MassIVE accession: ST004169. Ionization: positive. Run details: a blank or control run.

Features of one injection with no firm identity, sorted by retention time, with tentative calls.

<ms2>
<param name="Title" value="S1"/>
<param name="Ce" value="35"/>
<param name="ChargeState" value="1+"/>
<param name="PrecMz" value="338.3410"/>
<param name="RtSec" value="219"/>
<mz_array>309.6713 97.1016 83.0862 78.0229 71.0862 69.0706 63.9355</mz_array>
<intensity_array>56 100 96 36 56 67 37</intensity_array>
<ion>"" "C7H13+" "C6H11+" "" "C5H11+" "C5H9+" ""</ion>
</ms2>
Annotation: Best ion formula, uncertain: C22H44NO+. Estimated probability 0.59.

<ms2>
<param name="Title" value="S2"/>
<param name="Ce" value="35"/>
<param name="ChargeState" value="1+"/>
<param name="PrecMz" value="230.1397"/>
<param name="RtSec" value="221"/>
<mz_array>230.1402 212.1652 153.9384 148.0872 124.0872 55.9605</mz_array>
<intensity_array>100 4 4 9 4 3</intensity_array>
<ion>"C12H16N5+ (precursor)" "" "" "C8H10N3+ (loss of C4H6N2)" "C6H10N3+ (loss of C6H6N2)" ""</ion>
</ms2>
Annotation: Best ion formula, uncertain: C12H16N5+. This ion alone may not settle the call. Estimated probability 0.61.

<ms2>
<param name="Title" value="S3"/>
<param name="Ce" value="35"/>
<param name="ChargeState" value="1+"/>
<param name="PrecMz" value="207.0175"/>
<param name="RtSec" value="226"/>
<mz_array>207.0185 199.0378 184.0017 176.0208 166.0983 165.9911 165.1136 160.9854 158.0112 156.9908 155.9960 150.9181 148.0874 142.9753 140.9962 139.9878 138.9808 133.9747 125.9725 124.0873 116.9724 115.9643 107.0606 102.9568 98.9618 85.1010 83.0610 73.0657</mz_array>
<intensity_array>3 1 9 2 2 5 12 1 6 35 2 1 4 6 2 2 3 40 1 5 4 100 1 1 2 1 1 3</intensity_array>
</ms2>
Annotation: Reads as inorganic or metal-containing ion. Estimated probability 0.80.

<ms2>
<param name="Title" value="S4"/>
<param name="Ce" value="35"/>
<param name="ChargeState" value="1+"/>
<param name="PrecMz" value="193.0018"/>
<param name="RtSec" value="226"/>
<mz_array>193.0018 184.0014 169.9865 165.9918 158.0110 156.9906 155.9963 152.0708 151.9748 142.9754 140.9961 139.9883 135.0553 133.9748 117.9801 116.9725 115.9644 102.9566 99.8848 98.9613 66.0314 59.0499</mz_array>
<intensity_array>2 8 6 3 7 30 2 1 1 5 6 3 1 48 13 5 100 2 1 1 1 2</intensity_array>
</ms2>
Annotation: Reads as inorganic or metal-containing ion. Estimated probability 0.80.

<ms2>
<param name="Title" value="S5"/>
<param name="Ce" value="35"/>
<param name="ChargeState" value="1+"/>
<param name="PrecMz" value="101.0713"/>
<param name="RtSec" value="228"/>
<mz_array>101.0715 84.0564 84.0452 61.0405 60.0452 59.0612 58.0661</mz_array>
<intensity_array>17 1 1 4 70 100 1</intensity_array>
<ion>"C4H9N2O+ (precursor)" "" "" "" "C2H6NO+ (loss of C2H3N)" "C2H7N2+ (loss of C2H2O)" ""</ion>
</ms2>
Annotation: Best ion formula, uncertain: C4H9N2O+. Estimated probability 0.84.

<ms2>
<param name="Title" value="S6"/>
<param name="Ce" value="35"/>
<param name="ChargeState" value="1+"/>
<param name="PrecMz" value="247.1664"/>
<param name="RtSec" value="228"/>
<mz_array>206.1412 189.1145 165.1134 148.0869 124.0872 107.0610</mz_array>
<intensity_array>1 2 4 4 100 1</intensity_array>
<ion>"" "" "C8H13N4+ (loss of C4H6N2)" "C8H10N3+ (loss of C4H9N3)" "C6H10N3+ (loss of C6H9N3)" ""</ion>
</ms2>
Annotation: Best ion formula, uncertain: C12H19N6+. This scan alone may not settle the call. Estimated probability 0.73.

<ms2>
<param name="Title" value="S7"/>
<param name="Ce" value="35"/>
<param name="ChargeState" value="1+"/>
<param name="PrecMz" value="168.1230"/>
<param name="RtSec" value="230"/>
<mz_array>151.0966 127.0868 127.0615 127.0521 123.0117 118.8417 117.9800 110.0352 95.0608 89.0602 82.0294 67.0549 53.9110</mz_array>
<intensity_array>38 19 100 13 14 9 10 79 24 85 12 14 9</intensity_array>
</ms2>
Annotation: Ion C6H18NO4+, likely [M+NH4]+ of C6H14O4; structure open. The spectrum may be mixed.

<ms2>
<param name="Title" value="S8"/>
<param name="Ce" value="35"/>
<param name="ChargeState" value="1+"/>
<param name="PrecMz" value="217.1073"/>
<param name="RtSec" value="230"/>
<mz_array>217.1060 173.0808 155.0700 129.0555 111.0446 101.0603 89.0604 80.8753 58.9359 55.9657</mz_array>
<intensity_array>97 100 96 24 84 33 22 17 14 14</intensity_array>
<ion>"C10H17O5+ (precursor)" "C8H13O4+ (loss of C2H4O)" "C8H11O3+ (loss of C2H6O2)" "C6H9O3+ (loss of C4H8O2)" "C6H7O2+ (loss of C4H10O3)" "C5H9O2+ (loss of C5H8O3)" "C4H9O2+ (loss of C6H8O3)" "" "" ""</ion>
</ms2>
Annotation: Tentatively Lactone G (AA-DEG), O=C1CCCCC(=O)OCCOCCO1 (C10H16O5, [M+H]+). Estimated probability 0.60.
Structure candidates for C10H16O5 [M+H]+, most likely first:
Lactone G (AA-DEG), O=C1CCCCC(=O)OCCOCCO1 0.60
not listed 0.40

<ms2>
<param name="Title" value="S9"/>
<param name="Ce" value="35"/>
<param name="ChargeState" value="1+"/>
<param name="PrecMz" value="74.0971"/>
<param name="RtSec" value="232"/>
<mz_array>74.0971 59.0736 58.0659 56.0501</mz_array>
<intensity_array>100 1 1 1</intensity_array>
<ion>"C4H12N+ (precursor)" "" "C3H8N+ (loss of CH4)" ""</ion>
</ms2>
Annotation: The ion is C4H12N+. Class: Organonitrogen compounds. Estimated probability 1.00.
Structure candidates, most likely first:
Tetramethylammonium, C[N+](C)(C)C as [M]+ 0.30
N,N-Dimethylethylamine, CCN(C)C as [M+H]+ 0.09
not listed 0.61

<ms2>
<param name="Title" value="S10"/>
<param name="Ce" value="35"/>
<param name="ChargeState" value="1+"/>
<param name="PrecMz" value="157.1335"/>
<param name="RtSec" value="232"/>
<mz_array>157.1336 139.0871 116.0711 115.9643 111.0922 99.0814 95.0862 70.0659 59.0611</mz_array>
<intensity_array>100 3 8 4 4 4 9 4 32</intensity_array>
<ion>"C8H17N2O+ (precursor)" "" "" "" "C6H11N2+ (loss of C2H6O)" "C6H11O+ (loss of C2H6N2)" "C7H11+ (loss of CH6N2O)" "C4H8N+ (loss of C4H9NO)" "C2H7N2+ (loss of C6H10O)"</ion>
</ms2>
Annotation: Ion C8H17N2O+, likely [M+H]+ of C8H16N2O; structure open. Estimated probability 0.80.

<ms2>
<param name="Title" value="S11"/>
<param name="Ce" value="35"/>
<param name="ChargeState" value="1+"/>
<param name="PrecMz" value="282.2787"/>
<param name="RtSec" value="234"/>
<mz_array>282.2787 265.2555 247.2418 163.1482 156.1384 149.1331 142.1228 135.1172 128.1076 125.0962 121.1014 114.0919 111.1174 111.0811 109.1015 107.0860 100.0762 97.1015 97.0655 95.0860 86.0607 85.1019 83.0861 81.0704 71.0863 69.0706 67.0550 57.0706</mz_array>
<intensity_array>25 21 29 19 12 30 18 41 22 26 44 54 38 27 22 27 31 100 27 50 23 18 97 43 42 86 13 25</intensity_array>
<ion>"C18H36NO+ (precursor)" "C18H33O+ (loss of NH3)" "C18H31+ (loss of H2O + NH3)" "" "C9H18NO+ (loss of C9H18)" "C11H17+ (loss of C7H19NO)" "C8H16NO+ (loss of C10H20)" "C10H15+ (loss of C8H21NO)" "C7H14NO+ (loss of C11H22)" "C8H13O+ (loss of C10H23N)" "C9H13+ (loss of C9H23NO)" "C6H12NO+ (loss of C12H24)" "C8H15+ (loss of C10H21NO)" "C7H11O+ (loss of C11H25N)" "C8H13+ (loss of C10H23NO)" "C8H11+ (loss of C10H25NO)" "C5H10NO+ (loss of C13H26)" "C7H13+ (loss of C11H23NO)" "C6H9O+ (loss of C12H27N)" "C7H11+ (loss of C11H25NO)" "C4H8NO+ (loss of C14H28)" "C6H13+ (loss of C12H23NO)" "C6H11+ (loss of C12H25NO)" "C6H9+" "C5H11+" "C5H9+" "C5H7+" "C4H9+"</ion>
</ms2>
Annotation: Best ion formula, uncertain: C18H36NO+. This scan alone may not settle the call. Estimated probability 0.75.

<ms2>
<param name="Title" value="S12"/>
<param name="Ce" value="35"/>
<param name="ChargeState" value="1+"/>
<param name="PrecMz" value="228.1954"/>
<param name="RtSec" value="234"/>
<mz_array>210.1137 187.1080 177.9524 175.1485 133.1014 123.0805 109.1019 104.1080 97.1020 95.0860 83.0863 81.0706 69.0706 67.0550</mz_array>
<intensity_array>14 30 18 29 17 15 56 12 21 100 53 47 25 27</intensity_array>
<ion>"" "" "" "C13H19+ (loss of 2 H2O + NH3)" "C10H13+ (loss of C3H13NO2)" "C8H11O+ (loss of C5H15NO)" "C8H13+ (loss of C5H13NO2)" "C5H14NO+ (loss of C8H12O)" "C7H13+ (loss of C6H13NO2)" "C7H11+ (loss of C6H15NO2)" "C6H11+ (loss of C7H15NO2)" "C6H9+ (loss of C7H17NO2)" "C5H9+ (loss of C8H17NO2)" "C5H7+ (loss of C8H19NO2)"</ion>
</ms2>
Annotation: Ion C13H26NO2+, likely [M+H]+ of C13H25NO2; structure open. Estimated probability 0.82.

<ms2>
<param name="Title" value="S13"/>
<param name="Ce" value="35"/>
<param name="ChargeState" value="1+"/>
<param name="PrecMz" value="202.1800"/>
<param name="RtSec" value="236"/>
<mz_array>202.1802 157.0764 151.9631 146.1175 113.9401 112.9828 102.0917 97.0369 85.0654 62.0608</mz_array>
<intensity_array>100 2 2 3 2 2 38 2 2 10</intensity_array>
<ion>"C11H24NO2+ (precursor)" "" "" "C7H16NO2+ (loss of C4H8)" "" "" "C5H12NO+ (loss of C6H12O)" "" "C5H9O+ (loss of C6H15NO)" "C2H8NO+ (loss of C9H16O)"</ion>
</ms2>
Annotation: Tentatively 4-Hydroxy-1-(2-hydroxyethyl)-2,2,6,6-tetramethylpiperidine, CC1(C)CC(O)CC(C)(C)N1CCO or a related isomer (C11H23NO2, [M+H]+). Estimated probability 0.52.
Structure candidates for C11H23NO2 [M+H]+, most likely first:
4-Hydroxy-1-(2-hydroxyethyl)-2,2,6,6-tetramethylpiperidine, CC1(C)CC(O)CC(C)(C)N1CCO 0.39
1-(2-hydroxyethyl)-2,2,5,6-tetramethylpiperidin-4-ol, CC1C(O)CC(C)(C)N(CCO)C1C 0.04
1-(2-hydroxyethyl)-2,2,5,5-tetramethylpiperidin-4-ol, CC1(C)CN(CCO)C(C)(C)CC1O 0.04
not listed 0.53

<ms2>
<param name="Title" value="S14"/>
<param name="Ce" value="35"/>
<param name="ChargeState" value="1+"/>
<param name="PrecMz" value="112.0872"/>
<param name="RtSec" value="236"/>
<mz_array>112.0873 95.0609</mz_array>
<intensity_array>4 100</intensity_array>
<ion>"C5H10N3+ (precursor)" "C5H7N2+ (loss of NH3)"</ion>
</ms2>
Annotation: Best ion formula, uncertain: C5H10N3+. This ion alone may not settle the call. Estimated probability 0.57.

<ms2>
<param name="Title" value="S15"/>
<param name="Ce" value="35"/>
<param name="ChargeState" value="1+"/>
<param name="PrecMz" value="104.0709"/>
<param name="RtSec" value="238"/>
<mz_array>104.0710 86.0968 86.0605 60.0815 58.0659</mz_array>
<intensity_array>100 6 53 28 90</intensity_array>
<ion>"C4H10NO2+ (precursor)" "" "C4H8NO+ (loss of H2O)" "C3H10N+ (loss of CO2)" "C3H8N+ (loss of CH2O2)"</ion>
</ms2>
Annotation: Ion C4H10NO2+, likely [M+H]+ of C4H9NO2; structure open. Estimated probability 0.72.

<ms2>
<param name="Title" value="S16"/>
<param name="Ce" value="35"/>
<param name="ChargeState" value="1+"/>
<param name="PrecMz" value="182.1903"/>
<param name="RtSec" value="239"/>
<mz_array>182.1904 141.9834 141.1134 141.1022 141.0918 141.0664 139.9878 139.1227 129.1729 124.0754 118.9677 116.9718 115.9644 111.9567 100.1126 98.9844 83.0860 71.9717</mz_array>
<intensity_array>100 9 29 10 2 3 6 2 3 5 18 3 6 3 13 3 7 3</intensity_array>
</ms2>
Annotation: Best ion formula, uncertain: C12H24N+.

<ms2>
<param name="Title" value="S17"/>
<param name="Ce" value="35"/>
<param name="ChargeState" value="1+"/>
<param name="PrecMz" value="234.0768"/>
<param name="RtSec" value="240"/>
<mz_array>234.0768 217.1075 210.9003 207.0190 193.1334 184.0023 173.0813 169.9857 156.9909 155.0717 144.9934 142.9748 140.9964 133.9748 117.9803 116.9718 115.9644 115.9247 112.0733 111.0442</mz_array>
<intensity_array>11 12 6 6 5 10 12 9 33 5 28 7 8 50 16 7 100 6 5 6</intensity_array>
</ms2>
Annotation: The ion is C7H17NNaO4S+. This ion alone may not settle the call. Much of the strong signal is not assigned to this ion.

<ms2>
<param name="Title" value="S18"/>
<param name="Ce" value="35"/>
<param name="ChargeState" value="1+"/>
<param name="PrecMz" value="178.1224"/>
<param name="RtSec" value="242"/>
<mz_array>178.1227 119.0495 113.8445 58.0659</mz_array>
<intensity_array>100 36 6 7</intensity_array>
<ion>"C11H16NO+ (precursor)" "C8H7O+ (loss of C3H9N)" "" "C3H8N+ (loss of C8H8O)"</ion>
</ms2>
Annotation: Ion C11H16NO+, likely [M+H]+ of C11H15NO; structure open. Estimated probability 0.82.

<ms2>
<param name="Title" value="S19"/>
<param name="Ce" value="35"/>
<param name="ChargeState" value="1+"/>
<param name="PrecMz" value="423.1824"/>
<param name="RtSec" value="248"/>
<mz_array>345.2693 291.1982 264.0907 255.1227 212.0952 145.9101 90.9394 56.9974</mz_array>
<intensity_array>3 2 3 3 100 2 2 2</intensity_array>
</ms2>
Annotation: Best ion formula, uncertain: C14H35N2O8S2+. This ion alone may not settle the call. Estimated probability 0.81.
